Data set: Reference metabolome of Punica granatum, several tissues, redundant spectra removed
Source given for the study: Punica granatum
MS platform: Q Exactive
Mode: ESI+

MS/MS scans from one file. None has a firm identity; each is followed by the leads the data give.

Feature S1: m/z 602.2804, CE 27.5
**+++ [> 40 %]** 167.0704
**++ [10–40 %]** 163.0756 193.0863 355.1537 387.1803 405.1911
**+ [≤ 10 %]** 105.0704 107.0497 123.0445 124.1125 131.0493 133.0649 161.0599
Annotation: Tentatively COc1cc(CC(CO)C(COC2OC(CO)C(O)C(O)C2O)Cc2cc(OC)c(O)c(OC)c2)cc(OC)c1O or a related isomer (C28H40O13, [M+NH4]+). Likely class: Lignan glycosides. Confidence 0.51.
Chance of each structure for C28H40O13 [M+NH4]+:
  COc1cc(CC(CO)C(COC2OC(CO)C(O)C(O)C2O)Cc2cc(OC)c(O)c(OC)c2)cc(OC)c1O, p=0.23
  COCC(Cc1cc(OC)c(O)c(OC)c1)C(COC1OC(CO)C(O)C(O)C1O)Cc1cc(O)c(O)c(OC)c1, p=0.04
  COc1cc(CC(CO)C(CO)Cc2cc(OC)c(OC3OC(CO)C(O)C(O)C3O)c(OC)c2)cc(OC)c1O, p=0.03
  none of these, p=0.70
Peak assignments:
  405.1911: C22H29O7+ (C6H15NO6 lost)
  193.0863: C11H13O3+
  167.0704: C9H11O3+
  163.0756: C10H11O2+
  161.0599: C10H9O2+
  133.0649: C9H9O+
  131.0493: C9H7O+
  123.0445: C7H7O2+
  107.0497: C7H7O+
  105.0704: C8H9+

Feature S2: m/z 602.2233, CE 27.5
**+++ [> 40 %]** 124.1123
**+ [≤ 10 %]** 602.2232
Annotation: Low-mass fragments fit 124.1123 C8H14N+. Tentative formulas, best first: C30H36NO12+ 0.68.

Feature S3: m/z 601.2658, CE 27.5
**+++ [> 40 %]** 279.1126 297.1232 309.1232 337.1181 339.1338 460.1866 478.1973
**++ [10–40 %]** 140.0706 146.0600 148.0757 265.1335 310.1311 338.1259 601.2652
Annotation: Low-mass fragments fit 148.0757 C9H10NO+, 146.0600 C9H8NO+, 140.0706 C7H10NO2+. Tentative formulas, best first: C33H37N4O7+ 0.10.

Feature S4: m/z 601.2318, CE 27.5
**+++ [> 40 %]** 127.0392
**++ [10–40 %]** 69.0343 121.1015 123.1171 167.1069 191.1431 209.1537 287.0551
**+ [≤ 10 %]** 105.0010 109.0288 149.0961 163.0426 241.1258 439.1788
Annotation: Low-mass fragments fit 167.1069 C10H15O2+, 149.0961 C10H13O+, 127.0392 C6H7O3+, 123.1171 C9H15+, 121.1015 C9H13+, 109.0288 C6H5O2+.

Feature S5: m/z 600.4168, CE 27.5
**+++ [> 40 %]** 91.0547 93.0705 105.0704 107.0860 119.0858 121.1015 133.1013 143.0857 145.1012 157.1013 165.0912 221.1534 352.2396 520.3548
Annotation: Low-mass fragments fit 157.1013 C12H13+, 145.1012 C11H13+, 143.0857 C11H11+, 133.1013 C10H13+, 121.1015 C9H13+, 119.0858 C9H11+, 107.0860 C8H11+, 105.0704 C8H9+, 93.0705 C7H9+, 91.0547 C7H7+. Often a marker: 91.0547 (benzyl or tropylium); isomers are possible.

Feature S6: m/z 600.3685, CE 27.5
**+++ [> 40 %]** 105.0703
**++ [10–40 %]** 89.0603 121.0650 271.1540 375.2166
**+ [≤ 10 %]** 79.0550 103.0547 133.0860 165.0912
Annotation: Tentative formulas, best first: C38H50NO5+ 0.70. Under C38H50NO5+: main product ions: 375.2166 C22H31O5+, 271.1540 C14H23O5+, 165.0912 C10H13O2+, 121.0650 C8H9O+, 105.0703 C8H9+, 103.0547 C8H7+, 79.0550 C6H7+.

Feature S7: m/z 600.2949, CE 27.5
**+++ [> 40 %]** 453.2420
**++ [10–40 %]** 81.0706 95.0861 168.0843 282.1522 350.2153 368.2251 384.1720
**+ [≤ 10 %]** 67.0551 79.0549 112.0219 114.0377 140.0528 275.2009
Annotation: Low-mass fragments fit 95.0861 C7H11+. Tentative formulas, best first: C28H46N3O9S+ 0.29.

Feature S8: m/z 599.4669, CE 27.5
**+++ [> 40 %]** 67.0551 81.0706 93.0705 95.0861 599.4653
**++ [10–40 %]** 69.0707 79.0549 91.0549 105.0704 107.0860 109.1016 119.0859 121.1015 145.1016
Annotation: Ion formula probably C38H63O5+.
Peak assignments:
  599.4653: C38H63O5+ (precursor)
  145.1016: C11H13+
  121.1015: C9H13+
  119.0859: C9H11+
  109.1016: C8H13+
  107.0860: C8H11+
  105.0704: C8H9+
  95.0861: C7H11+
  93.0705: C7H9+
  91.0549: C7H7+
  81.0706: C6H9+
  79.0549: C6H7+
  69.0707: C5H9+
  67.0551: C5H7+
